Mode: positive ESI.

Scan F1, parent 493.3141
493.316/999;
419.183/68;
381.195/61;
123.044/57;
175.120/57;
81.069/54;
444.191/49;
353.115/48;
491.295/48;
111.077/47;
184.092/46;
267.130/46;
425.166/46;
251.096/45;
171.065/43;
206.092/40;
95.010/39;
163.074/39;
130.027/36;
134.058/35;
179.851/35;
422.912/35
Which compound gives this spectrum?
Best ion formula, uncertain: C26H46NaO7+. The call may need more than this one scan. Eluted at 5.1 min.

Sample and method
Organism: Eggerthella lenta
Acquired on: maXis
Preparation in this study: Anaerobic culture 72 h at 37 C in ISP2 with 1% arginine; untargeted LC-MS on a maXis QTOF.
Study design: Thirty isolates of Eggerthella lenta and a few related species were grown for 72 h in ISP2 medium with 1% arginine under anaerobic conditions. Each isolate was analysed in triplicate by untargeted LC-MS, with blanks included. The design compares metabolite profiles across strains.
This injection: setting: anaerobic, 37 C; time: 72 h; strain: AB12n2; method: maXis; medium: ISP2 with 1% arginine
Data set: UCSF E lenta cultures of 30 isolates
MassIVE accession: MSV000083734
